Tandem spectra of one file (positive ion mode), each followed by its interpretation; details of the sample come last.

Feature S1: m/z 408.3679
m=57.0706 h=72 "C4H9+"
m=59.0498 h=29
m=71.0861 h=72 "C5H11+"
m=85.1016 h=71 "C6H13+"
m=89.0602 h=692
m=107.0706 h=72 "C4H11O3+"
m=130.0862 h=68
m=133.0859 h=366
m=151.0965 h=79 "C6H15O4+"
m=177.1119 h=65
m=195.1226 h=999 "C8H19O5+"
m=220.9700 h=38
m=391.3413 h=51 "C22H47O5+ (loss of NH3)"
m=408.3622 h=25
Tentatively 2-[2-[2-(2-tetradecoxyethoxy)ethoxy]ethoxy]ethanol, CCCCCCCCCCCCCCOCCOCCOCCOCCO or a related isomer (C22H46O5, [M+NH4]+). (p = 0.62). Elutes at 11.4 min.
Structure candidates for C22H46O5 [M+NH4]+, most likely first: 2-[2-[2-(2-tetradecoxyethoxy)ethoxy]ethoxy]ethanol, CCCCCCCCCCCCCCOCCOCCOCCOCCO (0.62); not listed (0.38)

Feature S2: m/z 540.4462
m=74.0970 h=36
m=89.0602 h=999
m=95.0861 h=35
m=130.0862 h=93
m=133.0859 h=790
m=177.1120 h=236
m=220.9736 h=62
m=220.9904 h=44
m=221.0014 h=36
m=221.0111 h=35
m=256.2636 h=71 "C16H34NO+"
m=311.2943 h=45
m=327.2009 h=797 "C14H31O8+"
m=540.4484 h=43 "C28H62NO8+ (precursor)"
Tentatively CCCCCCCCCCCCCCOCCOCCOCCOCCOCCOCCOCCO or a related isomer (C28H58O8, [M+NH4]+). Likely class: Organooxygen compounds. (p = 0.59). Elutes at 11.4 min.
Structure candidates for C28H58O8 [M+NH4]+, most likely first: CCCCCCCCCCCCCCOCCOCCOCCOCCOCCOCCOCCO (0.59); not listed (0.41)

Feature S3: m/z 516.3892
m=67.0548 h=68 "C5H7+"
m=69.0705 h=59 "C5H9+"
m=81.0704 h=103 "C6H9+"
m=83.0861 h=114 "C6H11+"
m=95.0860 h=81 "C7H11+"
m=97.1015 h=237 "C7H13+"
m=107.0858 h=74 "C8H11+"
m=125.0961 h=354 "C8H13O+"
m=171.1013 h=79 "C9H15O3+"
m=189.1119 h=349 "C9H17O4+"
m=227.1275 h=879 "C12H19O4+"
m=245.1381 h=508 "C12H21O5+"
m=311.2576 h=578 "C19H35O3+"
m=481.3521 h=999 "C28H49O6+ (loss of H2O + NH3)"
Tentative composition C28H54NO7+. Elutes at 11.4 min.

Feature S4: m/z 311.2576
m=67.0549 h=166 "C5H7+"
m=69.0705 h=245 "C5H9+"
m=81.0705 h=292 "C6H9+"
m=83.0861 h=186 "C6H11+"
m=95.0860 h=307 "C7H11+"
m=97.1017 h=155 "C7H13+"
m=109.1014 h=164 "C8H13+"
m=121.1014 h=159 "C9H13+ (loss of C10H22O3)"
m=135.1168 h=166 "C10H15+ (loss of C9H20O3)"
m=214.8416 h=374
m=214.8550 h=279
m=270.2790 h=377
m=279.2318 h=188 "C18H31O2+ (loss of CH4O)"
m=311.2574 h=999 "C19H35O3+ (precursor)"
Composition C19H35O3+; not identified further. (p = 1.00). Elutes at 11.4 min.

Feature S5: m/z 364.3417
m=57.0706 h=413 "C4H9+"
m=59.0498 h=94 "C3H7O+"
m=69.0705 h=69 "C5H9+"
m=71.0862 h=320 "C5H11+"
m=83.0861 h=103 "C6H11+"
m=85.1018 h=303 "C6H13+"
m=89.0602 h=613
m=97.1015 h=76 "C7H13+"
m=103.0756 h=98 "C5H11O2+"
m=133.0860 h=105
m=151.0964 h=999 "C6H15O4+"
m=271.2632 h=68 "C17H35O2+ (loss of C3H11NO2)"
m=332.2666 h=144
m=347.3149 h=88
Tentatively 2-[2-(2-tetradecoxyethoxy)ethoxy]ethanol, CCCCCCCCCCCCCCOCCOCCOCCO or a related isomer (C20H42O4, [M+NH4]+). (p = 0.51). Elutes at 11.5 min.
Structure candidates for C20H42O4 [M+NH4]+, most likely first: 2-[2-(2-tetradecoxyethoxy)ethoxy]ethanol, CCCCCCCCCCCCCCOCCOCCOCCO (0.51); not listed (0.49)

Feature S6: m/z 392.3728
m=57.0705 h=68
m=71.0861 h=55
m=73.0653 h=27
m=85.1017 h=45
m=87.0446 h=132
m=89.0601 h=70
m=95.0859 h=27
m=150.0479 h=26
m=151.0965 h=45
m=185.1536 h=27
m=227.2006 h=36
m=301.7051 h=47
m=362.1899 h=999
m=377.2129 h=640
Small ions: 89.0601 C4H9O2+, 87.0446 C4H7O2+. Elutes at 11.5 min.

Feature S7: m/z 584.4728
m=74.0971 h=195
m=89.0602 h=730 "C4H9O2+"
m=133.0860 h=398 "C6H13O3+"
m=161.0962 h=240 "C11H13O+"
m=177.1122 h=188 "C8H17O4+"
m=189.0908 h=329 "C12H13O2+"
m=220.9951 h=209
m=225.1122 h=605 "C12H17O4+"
m=281.1383 h=512
m=311.2581 h=999 "C19H35O3+"
m=371.2265 h=293
m=517.3524 h=975
m=535.3651 h=204
m=549.3793 h=376
Tentatively CCCCCCCCCCCCCCOCCOCCOCCOCCOCCOCCOCCOCCO or a related isomer (C30H62O9, [M+NH4]+). (p = 0.50). Elutes at 11.5 min.
Structure candidates for C30H62O9 [M+NH4]+, most likely first: CCCCCCCCCCCCCCOCCOCCOCCOCCOCCOCCOCCOCCO (0.34); not listed (0.66)

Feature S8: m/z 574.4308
m=71.0862 h=75 "C5H11+"
m=81.0705 h=70 "C6H9+"
m=95.0860 h=103 "C7H11+"
m=121.1013 h=192 "C9H13+"
m=135.1167 h=81 "C10H15+"
m=139.1117 h=119 "C9H15O+"
m=163.1119 h=124 "C11H15O+"
m=215.8611 h=116
m=215.8745 h=104
m=227.1276 h=131 "C12H19O4+"
m=245.1382 h=420 "C12H21O5+"
m=301.1641 h=411 "C15H25O6+"
m=313.2733 h=999 "C19H37O3+"
m=539.3939 h=906 "C31H55O7+ (loss of H2O + NH3)"
Tentative composition C31H60NO8+. Elutes at 11.6 min.

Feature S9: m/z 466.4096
m=57.0706 h=791 "C4H9+"
m=59.0499 h=453 "C3H7O+"
m=71.0862 h=999 "C5H11+"
m=85.1017 h=839 "C6H13+"
m=87.0809 h=162 "C5H11O+"
m=89.0602 h=630
m=99.1171 h=171 "C7H15+"
m=103.0758 h=267 "C5H11O2+"
m=117.0910 h=180 "C6H13O2+"
m=220.9881 h=225
m=271.2633 h=415
m=315.2891 h=174
m=346.3096 h=307
m=449.3830 h=320
C25H56NO6+; most likely C25H52O6 as [M+NH4]+. No structure assigned. (p = 0.89). Elutes at 11.6 min.
Structure candidates for C25H52O6 [M+NH4]+, most likely first: CCCCCCCCCCCCCCCOCCOCCOCCOCCOCCO (0.12); CCCCCCCCCCCCCOCC(C)OCC(C)OCCOCCOCCO (0.05); not listed (0.83)

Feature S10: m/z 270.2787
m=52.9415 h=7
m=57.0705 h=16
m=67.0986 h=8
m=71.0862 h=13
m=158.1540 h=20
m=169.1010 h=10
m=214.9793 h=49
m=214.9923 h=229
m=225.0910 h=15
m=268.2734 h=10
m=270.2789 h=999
Composition C17H36NO+; not identified further. A better scan would help confirm this. Elutes at 11.6 min.

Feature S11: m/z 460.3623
m=69.0706 h=392 "C5H9+"
m=81.0703 h=403 "C6H9+"
m=83.0861 h=665 "C6H11+"
m=109.1015 h=266 "C8H13+"
m=111.0806 h=472 "C7H11O+"
m=119.0856 h=636 "C9H11+"
m=123.1170 h=272 "C9H15+"
m=139.0751 h=250 "C8H11O2+"
m=175.0964 h=439 "C8H15O4+"
m=189.1119 h=999 "C9H17O4+"
m=203.1280 h=428 "C10H19O4+"
m=301.2367 h=465
m=301.6826 h=414
m=442.3329 h=309
C25H50NO6+; most likely C25H46O6 as [M+NH4]+. No structure assigned. A better scan would help confirm this. (p = 0.81). Elutes at 11.6 min.

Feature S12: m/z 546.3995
m=57.0706 h=85 "C4H9+"
m=71.0862 h=80 "C5H11+"
m=93.0703 h=107 "C7H9+"
m=121.0649 h=133 "C8H9O+"
m=139.0753 h=720 "C8H11O2+"
m=153.0909 h=126 "C9H13O2+"
m=167.0701 h=991 "C9H11O3+"
m=199.0963 h=157 "C10H15O4+"
m=216.0898 h=115
m=241.1069 h=146 "C12H17O5+"
m=273.1329 h=133 "C13H21O6+"
m=313.2733 h=999 "C19H37O3+"
m=497.3473 h=98 "C28H49O7+ (loss of CH7NO)"
m=511.3627 h=670 "C29H51O7+ (loss of H2O + NH3)"
Tentative composition C29H56NO8+. Elutes at 11.6 min.

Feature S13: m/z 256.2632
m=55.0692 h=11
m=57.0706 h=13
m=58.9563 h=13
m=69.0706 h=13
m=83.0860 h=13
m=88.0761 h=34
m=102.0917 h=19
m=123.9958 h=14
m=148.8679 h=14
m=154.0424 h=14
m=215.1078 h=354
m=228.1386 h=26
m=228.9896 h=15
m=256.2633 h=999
Tentative composition C16H34NO+. A better scan would help confirm this. Elutes at 11.7 min.

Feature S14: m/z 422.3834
m=57.0706 h=809 "C4H9+"
m=59.0499 h=696 "C3H7O+"
m=69.0705 h=171 "C5H9+"
m=71.0862 h=999 "C5H11+"
m=85.1017 h=803 "C6H13+"
m=87.0808 h=275 "C5H11O+"
m=99.1172 h=155 "C7H15+"
m=103.0757 h=446 "C5H11O2+"
m=111.1173 h=149 "C8H15+"
m=220.9806 h=261
m=221.0072 h=165
m=271.2626 h=553
m=329.3048 h=145 "C20H41O3+ (loss of C3H11NO2)"
m=405.3567 h=518
C23H52NO5+; most likely C23H48O5 as [M+NH4]+. No structure assigned. (p = 0.90). Elutes at 11.7 min.

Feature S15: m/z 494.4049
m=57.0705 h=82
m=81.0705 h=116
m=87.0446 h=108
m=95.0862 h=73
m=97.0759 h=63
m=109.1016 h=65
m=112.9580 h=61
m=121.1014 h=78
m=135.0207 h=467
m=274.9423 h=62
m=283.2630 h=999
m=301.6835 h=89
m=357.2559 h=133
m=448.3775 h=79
Tentative composition C26H56NO7+. Another ion of the same compound would help confirm this. Much of the strong signal is not assigned to this ion. Elutes at 11.7 min.

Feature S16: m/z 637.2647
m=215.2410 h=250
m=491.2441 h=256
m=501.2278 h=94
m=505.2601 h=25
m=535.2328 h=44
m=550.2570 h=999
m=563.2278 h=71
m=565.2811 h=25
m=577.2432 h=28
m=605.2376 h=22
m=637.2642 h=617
Candidate ion formulas, none certain: C35H41O11+ (score 0.28, explains 77%). Elutes at 11.7 min.

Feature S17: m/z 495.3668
m=55.0550 h=109 "C4H7+"
m=67.0549 h=116 "C5H7+"
m=69.0705 h=120 "C5H9+"
m=81.0704 h=152 "C6H9+"
m=83.0861 h=176 "C6H11+"
m=93.0703 h=92 "C7H9+"
m=95.0859 h=114 "C7H11+"
m=97.1016 h=363 "C7H13+"
m=107.0858 h=150 "C8H11+"
m=125.0962 h=476 "C8H13O+"
m=135.0804 h=97 "C9H11O+"
m=203.1276 h=269 "C10H19O4+"
m=214.8662 h=99
m=495.3675 h=999 "C29H51O6+ (precursor)"
Tentative composition C29H51O6+. (p = 0.62). Elutes at 11.7 min.

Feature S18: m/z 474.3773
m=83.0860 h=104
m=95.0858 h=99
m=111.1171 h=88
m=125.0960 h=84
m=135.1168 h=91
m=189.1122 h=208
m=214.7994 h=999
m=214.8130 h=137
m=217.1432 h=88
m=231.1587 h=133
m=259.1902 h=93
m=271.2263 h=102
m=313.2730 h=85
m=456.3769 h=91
Tentative composition C26H52NO6+. A better scan would help confirm this. Much of the strong signal is not assigned to this ion. Elutes at 11.8 min.

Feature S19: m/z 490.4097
m=57.0706 h=160 "C4H9+"
m=71.0862 h=147 "C5H11+"
m=81.0705 h=157 "C6H9+"
m=85.1017 h=138 "C6H13+"
m=95.0861 h=252 "C7H11+"
m=97.1015 h=230 "C7H13+"
m=125.0963 h=234 "C8H13O+"
m=217.1436 h=278 "C11H21O4+"
m=221.0010 h=194
m=221.0167 h=174
m=221.0275 h=145
m=313.2733 h=947 "C19H37O3+ (loss of C8H19NO3)"
m=455.3366 h=123
m=455.3723 h=999
Composition C27H56NO6+; not identified further. (p = 0.98). Elutes at 11.8 min.

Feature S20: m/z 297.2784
m=57.0706 h=243 "C4H9+"
m=69.0705 h=293 "C5H9+"
m=81.0704 h=303 "C6H9+"
m=83.0861 h=307 "C6H11+"
m=95.0859 h=330 "C7H11+"
m=97.1016 h=303 "C7H13+"
m=109.1014 h=177 "C8H13+ (loss of C11H24O2)"
m=111.1171 h=175 "C8H15+ (loss of C11H22O2)"
m=121.1013 h=297 "C9H13+ (loss of C10H24O2)"
m=135.1168 h=314 "C10H15+ (loss of C9H22O2)"
m=149.1326 h=185 "C11H17+ (loss of C8H20O2)"
m=247.2420 h=550 "C18H31+ (loss of CH6O2)"
m=256.2632 h=999
m=265.2523 h=431 "C18H33O+ (loss of CH4O)"
Composition C19H37O2+; not identified further. (p = 1.00). Elutes at 11.8 min.

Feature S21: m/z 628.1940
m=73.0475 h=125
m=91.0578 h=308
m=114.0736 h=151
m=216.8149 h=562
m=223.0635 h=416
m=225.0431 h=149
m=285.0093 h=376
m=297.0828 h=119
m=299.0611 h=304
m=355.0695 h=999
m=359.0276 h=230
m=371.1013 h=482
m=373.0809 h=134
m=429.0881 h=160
Reads as siloxane background ion. (p = 0.95). Elutes at 11.9 min.

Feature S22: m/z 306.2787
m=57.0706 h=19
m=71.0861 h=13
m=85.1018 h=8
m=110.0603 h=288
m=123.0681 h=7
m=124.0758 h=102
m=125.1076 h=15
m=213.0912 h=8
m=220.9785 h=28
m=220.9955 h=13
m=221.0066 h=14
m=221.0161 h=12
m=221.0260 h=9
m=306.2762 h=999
Candidate ion formulas, none certain: C20H36NO+ (score 0.67, explains 42%). If right, neutral C20H35NO, [M+H]+. Assuming C20H36NO+: peaks explained: 124.0758 C7H10NO+, 110.0603 C6H8NO+, 71.0861 C5H11+, 57.0706 C4H9+. Elutes at 11.9 min.

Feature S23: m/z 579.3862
m=83.0860 h=7 "C6H11+"
m=123.9741 h=7
m=142.8745 h=7
m=161.1326 h=7 "C12H17+"
m=182.0174 h=8
m=215.8942 h=40
m=215.9073 h=111
m=267.1202 h=110 "C12H20NaO5+"
m=313.2737 h=20 "C19H37O3+"
m=323.1465 h=34 "C15H24NaO6+"
m=457.8435 h=7
m=461.8594 h=7
m=503.2447 h=13
m=579.3862 h=999 "C31H56NaO8+ (precursor)"
Composition C31H56NaO8+; not identified further. Another ion of the same compound would help confirm this. (p = 0.97). Elutes at 11.9 min.

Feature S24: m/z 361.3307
m=57.0706 h=959 "C4H9+"
m=59.0499 h=319 "C3H7O+"
m=69.0706 h=25
m=71.0862 h=999 "C5H11+"
m=83.0860 h=22
m=85.1017 h=725 "C6H13+"
m=97.1017 h=24
m=99.1172 h=79 "C7H15+"
m=113.1329 h=39
m=117.0913 h=116 "C6H13O2+"
m=169.1950 h=22
m=227.2371 h=29
m=285.2795 h=28
m=343.2825 h=23
Tentatively 1-[1-(1-dodecoxypropan-2-yloxy)propan-2-yloxy]propan-2-ol, CCCCCCCCCCCCOCC(C)OCC(C)OCC(C)O or a related isomer (C21H44O4, [M+H]+). (p = 0.53). Elutes at 11.9 min.
Structure candidates for C21H44O4 [M+H]+, most likely first: 1-[1-(1-dodecoxypropan-2-yloxy)propan-2-yloxy]propan-2-ol, CCCCCCCCCCCCOCC(C)OCC(C)OCC(C)O (0.53); 2-[2-(2-dodecoxypropoxy)propoxy]propan-1-ol, CCCCCCCCCCCCOC(C)COC(C)COC(C)CO (0.08); not listed (0.39)

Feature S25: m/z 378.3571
m=57.0706 h=919 "C4H9+"
m=59.0499 h=285 "C3H7O+"
m=71.0862 h=999 "C5H11+"
m=85.1017 h=706 "C6H13+"
m=89.0602 h=57
m=99.1172 h=144 "C7H15+"
m=113.1326 h=88 "C8H17+"
m=117.0912 h=152 "C6H13O2+"
m=151.0963 h=50 "C6H15O4+"
m=227.2368 h=173
m=285.2785 h=152 "C18H37O2+ (loss of C3H11NO2)"
m=325.6659 h=41
m=328.7178 h=45
m=361.3315 h=146 "C21H45O4+ (loss of NH3)"
Tentatively 1-[1-(1-dodecoxypropan-2-yloxy)propan-2-yloxy]propan-2-ol, CCCCCCCCCCCCOCC(C)OCC(C)OCC(C)O or a related isomer (C21H44O4, [M+NH4]+). Likely class: Organooxygen compounds. (p = 0.68). Elutes at 11.9 min.
Structure candidates for C21H44O4 [M+NH4]+, most likely first: 1-[1-(1-dodecoxypropan-2-yloxy)propan-2-yloxy]propan-2-ol, CCCCCCCCCCCCOCC(C)OCC(C)OCC(C)O (0.68); 2-[2-(2-dodecoxypropoxy)propoxy]propan-1-ol, CCCCCCCCCCCCOC(C)COC(C)COC(C)CO (0.08); not listed (0.24)

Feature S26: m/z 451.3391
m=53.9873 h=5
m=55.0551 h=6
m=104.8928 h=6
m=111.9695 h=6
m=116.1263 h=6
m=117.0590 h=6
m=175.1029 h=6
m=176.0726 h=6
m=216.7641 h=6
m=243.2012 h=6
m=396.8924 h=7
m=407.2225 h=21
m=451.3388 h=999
Composition C25H48NaO5+; not identified further. Another ion of the same compound would help confirm this. Elutes at 11.9 min.

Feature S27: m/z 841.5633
m=71.0862 h=75 "C5H11+"
m=85.0290 h=92 "C4H5O2+"
m=97.1019 h=54 "C7H13+"
m=116.0458 h=46
m=313.2737 h=115 "C19H37O3+"
m=367.2471 h=128 "C19H36NaO5+"
m=371.1604 h=56
m=496.6934 h=51
m=497.3090 h=364 "C25H46NaO8+"
m=522.3182 h=50 "C27H47NaO8+•"
m=585.3223 h=177
m=615.4944 h=267
m=757.6352 h=61
m=841.5652 h=999 "C44H82NaO13+ (precursor)"
C44H82NaO13+; most likely C44H82O13 as [M+Na]+. No structure assigned. A better scan would help confirm this. (p = 0.77). Elutes at 12.0 min.

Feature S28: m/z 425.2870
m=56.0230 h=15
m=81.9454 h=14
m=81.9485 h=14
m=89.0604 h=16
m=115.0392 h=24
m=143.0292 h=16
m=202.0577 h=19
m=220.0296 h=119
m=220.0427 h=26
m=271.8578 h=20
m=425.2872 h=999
Composition C22H42NaO6+; not identified further. A better scan would help confirm this. Elutes at 12.0 min.

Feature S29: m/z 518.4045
m=57.0706 h=108 "C4H9+"
m=71.0862 h=90 "C5H11+"
m=81.0704 h=67 "C6H9+"
m=83.0861 h=86 "C6H11+"
m=85.1018 h=79 "C6H13+"
m=95.0860 h=72 "C7H11+"
m=97.1016 h=217 "C7H13+"
m=125.0962 h=328 "C8H13O+"
m=171.1012 h=69 "C9H15O3+"
m=189.1121 h=379 "C9H17O4+"
m=227.1276 h=790 "C12H19O4+"
m=245.1383 h=468 "C12H21O5+"
m=313.2734 h=711 "C19H37O3+"
m=483.3679 h=999 "C28H51O6+ (loss of H2O + NH3)"
Tentative composition C28H56NO7+. Elutes at 12.1 min.

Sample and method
Source given for the study: environmental samples
Material: algae extract 45% in marine DOM
Extract: PPL solid-phase extraction
Method: laboratory 8
Project: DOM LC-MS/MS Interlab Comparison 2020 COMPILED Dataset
